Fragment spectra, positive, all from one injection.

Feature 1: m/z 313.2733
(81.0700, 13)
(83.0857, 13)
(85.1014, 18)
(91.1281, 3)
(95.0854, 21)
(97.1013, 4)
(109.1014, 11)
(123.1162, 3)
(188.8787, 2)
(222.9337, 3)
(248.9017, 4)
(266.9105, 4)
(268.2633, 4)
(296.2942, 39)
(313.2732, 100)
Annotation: The ion is C19H37O3+. Confidence 0.97. Eluted at 5.1 min.
Peaks:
313.2732 = C19H37O3+ (precursor)
123.1162 = C9H15+
109.1014 = C8H13+
97.1013 = C7H13+
95.0854 = C7H11+
85.1014 = C6H13+
83.0857 = C6H11+
81.0700 = C6H9+

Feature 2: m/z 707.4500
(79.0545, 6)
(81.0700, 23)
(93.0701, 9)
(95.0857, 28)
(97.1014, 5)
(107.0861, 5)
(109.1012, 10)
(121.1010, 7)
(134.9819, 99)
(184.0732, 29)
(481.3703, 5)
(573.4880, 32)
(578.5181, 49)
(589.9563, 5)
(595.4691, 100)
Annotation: By mass alone: 121.1010 C9H13+, 109.1012 C8H13+, 107.0861 C8H11+, 95.0857 C7H11+, 93.0701 C7H9+, 81.0700 C6H9+, 79.0545 C6H7+. Formula: undetermined. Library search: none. Eluted at 5.3 min.

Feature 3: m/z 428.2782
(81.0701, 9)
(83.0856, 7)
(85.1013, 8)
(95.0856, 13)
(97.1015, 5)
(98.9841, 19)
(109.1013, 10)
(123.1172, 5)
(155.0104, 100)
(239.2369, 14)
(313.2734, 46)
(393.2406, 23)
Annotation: Likely the lipid LPA 16:0 (C19H39O7P, [M+NH4]+). Confidence 0.79. Eluted at 5.3 min.
Peaks:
393.2406 = C19H38O6P+ (H2O + NH3 lost)
239.2369 = C16H31O+
155.0104 = C3H8O5P+
123.1172 = C9H15+
109.1013 = C8H13+
98.9841 = H4O4P+
97.1015 = C7H13+
95.0856 = C7H11+
85.1013 = C6H13+
83.0856 = C6H11+
81.0701 = C6H9+

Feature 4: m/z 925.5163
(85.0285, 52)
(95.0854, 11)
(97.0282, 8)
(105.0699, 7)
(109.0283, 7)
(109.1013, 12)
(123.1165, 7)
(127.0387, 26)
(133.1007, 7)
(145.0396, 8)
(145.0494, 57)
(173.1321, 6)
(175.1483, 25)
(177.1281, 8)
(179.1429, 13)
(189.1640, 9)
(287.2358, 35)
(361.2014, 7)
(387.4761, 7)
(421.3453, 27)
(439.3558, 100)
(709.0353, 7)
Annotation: Ion formula probably C48H77O17+. Confidence 0.87. Eluted at 4.1 min.
Peaks:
439.3558 = C30H47O2+
421.3453 = C30H45O+
361.2014 = C21H29O5+
287.2358 = C20H31O+
189.1640 = C14H21+
179.1429 = C12H19O+
177.1281 = C12H17O+
175.1483 = C13H19+
173.1321 = C13H17+
145.0494 = C6H9O4+
133.1007 = C10H13+
127.0387 = C6H7O3+
123.1165 = C9H15+
109.1013 = C8H13+
109.0283 = C6H5O2+
105.0699 = C8H9+
97.0282 = C5H5O2+
95.0854 = C7H11+
85.0285 = C4H5O2+

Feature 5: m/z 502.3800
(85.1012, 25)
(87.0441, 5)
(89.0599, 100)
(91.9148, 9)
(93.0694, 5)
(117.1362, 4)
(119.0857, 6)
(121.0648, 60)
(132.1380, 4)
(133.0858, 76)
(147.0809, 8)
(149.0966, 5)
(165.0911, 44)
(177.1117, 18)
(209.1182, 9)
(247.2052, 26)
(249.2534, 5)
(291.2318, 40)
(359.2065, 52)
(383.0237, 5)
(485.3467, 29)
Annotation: By mass alone: 149.0966 C10H13O+, 121.0648 C8H9O+, 119.0857 C9H11+, 93.0694 C7H9+, 89.0599 C4H9O2+, 87.0441 C4H7O2+, 85.1012 C6H13+. Formula: undetermined. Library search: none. Eluted at 5.4 min.

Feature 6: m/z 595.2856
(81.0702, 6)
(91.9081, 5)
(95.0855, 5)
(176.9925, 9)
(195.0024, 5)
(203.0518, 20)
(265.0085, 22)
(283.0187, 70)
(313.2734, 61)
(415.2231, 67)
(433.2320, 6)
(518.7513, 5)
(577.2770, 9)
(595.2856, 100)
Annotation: Likely the lipid LPI 16:0 (C25H49O12P, [M+Na]+). Confidence 0.83. Eluted at 5.0 min.
Peaks:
595.2856 = C25H49NaO12P+ (precursor)
577.2770 = C25H47NaO11P+ (H2O lost)
433.2320 = C19H39NaO7P+
415.2231 = C19H37NaO6P+
313.2734 = C19H37O3+
283.0187 = C6H13NaO9P+
265.0085 = C6H11NaO8P+
203.0518 = C6H12NaO6+
195.0024 = C3H9NaO6P+
176.9925 = C3H7NaO5P+
95.0855 = C7H11+
81.0702 = C6H9+

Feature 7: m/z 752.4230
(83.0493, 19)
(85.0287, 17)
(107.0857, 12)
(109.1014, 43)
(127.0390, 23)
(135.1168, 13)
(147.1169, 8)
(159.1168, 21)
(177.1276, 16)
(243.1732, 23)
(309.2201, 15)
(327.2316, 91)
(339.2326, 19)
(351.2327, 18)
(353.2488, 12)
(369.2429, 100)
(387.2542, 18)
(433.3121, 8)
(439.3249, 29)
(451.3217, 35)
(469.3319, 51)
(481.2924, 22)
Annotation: Ion C39H62NO13+, likely [M+NH4]+ of C39H58O13; structure open. Likely class: Steroids and steroid derivatives. This scan alone may not settle the call. Confidence 0.73. Eluted at 4.0 min.
Peaks:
469.3319 = C30H45O4+
451.3217 = C30H43O3+
439.3249 = C22H47O8+
433.3121 = C30H41O2+
387.2542 = C24H35O4+
369.2429 = C24H33O3+
353.2488 = C24H33O2+
351.2327 = C24H31O2+
339.2326 = C23H31O2+
327.2316 = C22H31O2+
309.2201 = C22H29O+
177.1276 = C12H17O+
159.1168 = C12H15+
147.1169 = C11H15+
135.1168 = C10H15+
127.0390 = C6H7O3+
109.1014 = C8H13+
107.0857 = C8H11+
85.0287 = C4H5O2+
83.0493 = C5H7O+

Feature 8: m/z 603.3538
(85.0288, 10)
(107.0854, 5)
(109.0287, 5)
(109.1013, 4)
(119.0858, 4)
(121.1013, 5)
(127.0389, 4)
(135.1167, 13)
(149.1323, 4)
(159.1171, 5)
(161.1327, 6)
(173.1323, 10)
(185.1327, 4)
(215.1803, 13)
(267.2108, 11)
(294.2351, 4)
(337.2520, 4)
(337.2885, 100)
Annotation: Ranked ion formulas (unconfirmed): C34H51O9+ (score 0.78, explains 97%). The first would be C34H50O9 as [M+H]+. Under C34H51O9+: assigned ions: 337.2885 C25H37+, 337.2520 C24H33O+, 267.2108 C20H27+, 215.1803 C16H23+, 185.1327 C14H17+, 173.1323 C13H17+, 161.1327 C12H17+, 159.1171 C12H15+, 149.1323 C11H17+, 135.1167 C10H15+, 127.0389 C6H7O3+, 121.1013 C9H13+, 119.0858 C9H11+, 109.1013 C8H13+, 109.0287 C6H5O2+, 107.0854 C8H11+, 85.0288 C4H5O2+. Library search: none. Eluted at 4.1 min.

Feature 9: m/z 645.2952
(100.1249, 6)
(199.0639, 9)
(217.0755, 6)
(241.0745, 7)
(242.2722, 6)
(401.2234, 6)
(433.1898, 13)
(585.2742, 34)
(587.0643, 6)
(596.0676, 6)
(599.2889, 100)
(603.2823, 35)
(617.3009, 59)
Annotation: Mass differences fit CO to 617.3009, C2H2O to 603.2823, CH2O2 to 599.2889, C2H4O2 to 585.2742. Formula: undetermined. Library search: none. Eluted at 4.5 min.

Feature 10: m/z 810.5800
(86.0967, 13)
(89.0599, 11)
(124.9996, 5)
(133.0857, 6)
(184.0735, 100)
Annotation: By mass alone: 89.0599 C4H9O2+, 86.0967 C5H12N+. Formula: undetermined. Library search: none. Eluted at 5.3 min.

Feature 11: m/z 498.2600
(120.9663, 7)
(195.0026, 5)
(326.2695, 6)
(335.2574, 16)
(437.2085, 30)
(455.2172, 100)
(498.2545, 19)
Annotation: Tentatively the lipid LPE 18:3 (C23H42NO7P, [M+Na]+). Confidence 0.63. Eluted at 4.9 min.
Peaks:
498.2545 = C23H42NNaO7P+ (precursor)
455.2172 = C21H37NaO7P+ (C2H5N lost)
437.2085 = C21H35NaO6P+ (C2H7NO lost)
326.2695 = C19H36NO3+
195.0026 = C3H9NaO6P+

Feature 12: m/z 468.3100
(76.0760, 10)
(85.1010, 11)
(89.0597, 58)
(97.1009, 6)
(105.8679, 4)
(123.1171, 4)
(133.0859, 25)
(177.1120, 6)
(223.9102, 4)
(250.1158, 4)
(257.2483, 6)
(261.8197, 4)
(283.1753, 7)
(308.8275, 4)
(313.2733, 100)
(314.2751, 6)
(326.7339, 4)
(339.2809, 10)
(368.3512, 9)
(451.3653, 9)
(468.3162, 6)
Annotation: By mass alone: 133.0859 C6H13O3+, 97.1009 C7H13+, 89.0597 C4H9O2+, 85.1010 C6H13+, 76.0760 C3H10NO+. Ranked ion formulas (unconfirmed): C22H47NO7P+ (score 0.33, explains 68%). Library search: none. Eluted at 5.1 min.

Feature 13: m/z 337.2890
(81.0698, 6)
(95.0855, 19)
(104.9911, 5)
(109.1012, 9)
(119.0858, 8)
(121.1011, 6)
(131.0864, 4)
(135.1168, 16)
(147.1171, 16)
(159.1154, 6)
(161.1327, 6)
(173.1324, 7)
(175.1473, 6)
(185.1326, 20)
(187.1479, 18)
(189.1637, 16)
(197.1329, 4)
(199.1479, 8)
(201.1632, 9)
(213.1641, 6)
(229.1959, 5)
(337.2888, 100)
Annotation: Ion formula probably C25H37+. Confidence 0.53. Eluted at 4.2 min.
Peaks:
337.2888 = C25H37+ (precursor)
229.1959 = C17H25+
213.1641 = C16H21+
201.1632 = C15H21+
199.1479 = C15H19+
197.1329 = C15H17+
189.1637 = C14H21+
187.1479 = C14H19+
185.1326 = C14H17+
175.1473 = C13H19+
173.1324 = C13H17+
161.1327 = C12H17+
147.1171 = C11H15+
135.1168 = C10H15+
131.0864 = C10H11+
121.1011 = C9H13+
119.0858 = C9H11+
109.1012 = C8H13+
95.0855 = C7H11+
81.0698 = C6H9+

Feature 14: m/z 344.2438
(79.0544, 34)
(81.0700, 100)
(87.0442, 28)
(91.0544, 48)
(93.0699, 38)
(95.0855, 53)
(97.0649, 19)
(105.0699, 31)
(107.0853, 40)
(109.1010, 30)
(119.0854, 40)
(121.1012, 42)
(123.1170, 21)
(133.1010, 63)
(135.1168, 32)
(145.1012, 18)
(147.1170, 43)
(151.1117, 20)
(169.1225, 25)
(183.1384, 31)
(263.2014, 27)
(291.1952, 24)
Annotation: Ion C18H34NO5+, likely [M+NH4]+ of C18H30O5; structure open. Confidence 0.89. Eluted at 4.1 min.
Peaks:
291.1952 = C18H27O3+ (2 H2O + NH3 lost)
263.2014 = C17H27O2+ (CH7NO3 lost)
183.1384 = C11H19O2+
169.1225 = C10H17O2+
151.1117 = C10H15O+
147.1170 = C11H15+
145.1012 = C11H13+
135.1168 = C10H15+
133.1010 = C10H13+
123.1170 = C9H15+
121.1012 = C9H13+
119.0854 = C9H11+
109.1010 = C8H13+
107.0853 = C8H11+
105.0699 = C8H9+
97.0649 = C6H9O+
95.0855 = C7H11+
93.0699 = C7H9+
91.0544 = C7H7+
87.0442 = C4H7O2+
81.0700 = C6H9+
79.0544 = C6H7+

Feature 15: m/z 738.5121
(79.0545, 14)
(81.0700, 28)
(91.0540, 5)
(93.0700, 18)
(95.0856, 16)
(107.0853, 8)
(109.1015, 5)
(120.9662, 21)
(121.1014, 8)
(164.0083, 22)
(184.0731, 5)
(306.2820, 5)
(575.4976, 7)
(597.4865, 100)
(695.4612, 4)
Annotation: The ion is C41H73NO8P+. Eluted at 5.2 min.

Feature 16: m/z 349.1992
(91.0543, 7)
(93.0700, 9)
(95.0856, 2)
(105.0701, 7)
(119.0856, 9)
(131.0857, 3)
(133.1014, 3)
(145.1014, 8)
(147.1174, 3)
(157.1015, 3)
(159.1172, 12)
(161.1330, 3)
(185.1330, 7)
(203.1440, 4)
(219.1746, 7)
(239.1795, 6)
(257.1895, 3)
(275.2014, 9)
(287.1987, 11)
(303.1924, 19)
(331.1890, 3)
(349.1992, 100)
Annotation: Ion formula probably C18H30NaO5+. Confidence 0.79. Eluted at 4.0 min.
Peaks:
349.1992 = C18H30NaO5+ (precursor)
331.1890 = C18H28NaO4+ (H2O lost)
303.1924 = C17H28NaO3+ (CH2O2 lost)
287.1987 = C17H28NaO2+ (CH2O3 lost)
275.2014 = C18H27O2+ (H3NaO3 lost)
257.1895 = C18H25O+ (H5NaO4 lost)
219.1746 = C15H23O+
203.1440 = C14H19O+
185.1330 = C14H17+
161.1330 = C12H17+
159.1172 = C12H15+
157.1015 = C12H13+
147.1174 = C11H15+
145.1014 = C11H13+
133.1014 = C10H13+
131.0857 = C10H11+
119.0856 = C9H11+
105.0701 = C8H9+
95.0856 = C7H11+
93.0700 = C7H9+
91.0543 = C7H7+

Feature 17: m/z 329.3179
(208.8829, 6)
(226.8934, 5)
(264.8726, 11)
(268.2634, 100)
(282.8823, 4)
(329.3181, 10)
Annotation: [M+H]+ of C19H40N2O2; a weak lead is N,N-dimethyl-3-(tetradecanoylamino)propan-1-amine oxide, CCCCCCCCCCCCCC(=O)NCCC[N+](C)(C)[O-] or something close to it. Likely class: Fatty Acyls. Confidence 0.55. Eluted at 5.0 min.
Peaks:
329.3181 = C19H41N2O2+ (precursor)
268.2634 = C17H34NO+ (C2H7NO lost)
Ranked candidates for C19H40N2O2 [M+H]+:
N,N-dimethyl-3-(tetradecanoylamino)propan-1-amine oxide, CCCCCCCCCCCCCC(=O)NCCC[N+](C)(C)[O-]: 0.55
none of these: 0.45

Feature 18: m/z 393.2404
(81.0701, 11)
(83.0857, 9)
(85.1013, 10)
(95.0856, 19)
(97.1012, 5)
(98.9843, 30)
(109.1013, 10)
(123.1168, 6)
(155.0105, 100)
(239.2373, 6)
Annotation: The ion is C19H38O6P+. Likely class: Glycerophospholipids. Confidence 0.99. Eluted at 5.3 min.
Peaks:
239.2373 = C16H31O+
155.0105 = C3H8O5P+
123.1168 = C9H15+
109.1013 = C8H13+
98.9843 = H4O4P+
97.1012 = C7H13+
95.0856 = C7H11+
85.1013 = C6H13+
83.0857 = C6H11+
81.0701 = C6H9+

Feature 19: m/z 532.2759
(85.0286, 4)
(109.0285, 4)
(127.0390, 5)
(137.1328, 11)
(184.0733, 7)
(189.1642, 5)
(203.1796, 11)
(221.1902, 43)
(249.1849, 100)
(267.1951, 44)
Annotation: Ranked ion formulas (unconfirmed): C25H42NO11+ (score 0.84, explains 92%). The first would be C25H38O11 as [M+NH4]+. Under C25H42NO11+: main product ions: 267.1951 C16H27O3+, 249.1849 C16H25O2+, 221.1902 C15H25O+, 203.1796 C15H23+, 189.1642 C14H21+, 137.1328 C10H17+, 127.0390 C6H7O3+, 109.0285 C6H5O2+, 85.0286 C4H5O2+. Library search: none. Eluted at 3.8 min.

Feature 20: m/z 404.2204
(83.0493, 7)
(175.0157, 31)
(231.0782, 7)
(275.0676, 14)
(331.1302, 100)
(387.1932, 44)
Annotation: Reads as metal adduct ion. Confidence 0.57. Eluted at 4.8 min.

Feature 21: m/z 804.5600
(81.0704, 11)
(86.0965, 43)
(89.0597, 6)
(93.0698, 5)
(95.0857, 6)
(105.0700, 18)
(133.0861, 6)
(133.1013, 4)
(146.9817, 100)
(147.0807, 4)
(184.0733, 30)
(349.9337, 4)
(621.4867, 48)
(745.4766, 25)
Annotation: By mass alone: 133.0861 C6H13O3+, 105.0700 C8H9+, 95.0857 C7H11+, 89.0597 C4H9O2+, 86.0965 C5H12N+, 81.0704 C6H9+. Formula: undetermined. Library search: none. Eluted at 5.2 min.

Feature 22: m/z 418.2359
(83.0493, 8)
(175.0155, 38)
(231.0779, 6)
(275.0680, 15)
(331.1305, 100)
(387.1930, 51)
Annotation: Mass differences fit CH5N to 387.1930. Ranked ion formulas (unconfirmed): C20H37NO6P+ (score 0.60, explains 95%). The first would be C20H36NO6P as [M+H]+. Under C20H37NO6P+: fragments: 387.1930 C19H32O6P+, 331.1305 C15H24O6P+, 275.0680 C11H16O6P+, 231.0779 C10H16O4P+, 175.0155 C6H8O4P+, 83.0493 C5H7O+. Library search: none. Eluted at 4.7 min.

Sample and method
Organism or sample type: Cucumis melo
Acquired on: Q Exactive
Study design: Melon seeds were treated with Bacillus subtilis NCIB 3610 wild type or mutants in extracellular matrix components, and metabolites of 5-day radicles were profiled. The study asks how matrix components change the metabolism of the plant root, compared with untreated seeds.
Root section: mitad
Extract: methanol
Treatment: Bacillus subtilis NCIB 3610 wild type
Material: radicle section (root)
Time: 5 days after seed treatment
Title: Roots metabolome analysis bacteria
Tags: roots, muskmelon, bacillus subtilis, pgp
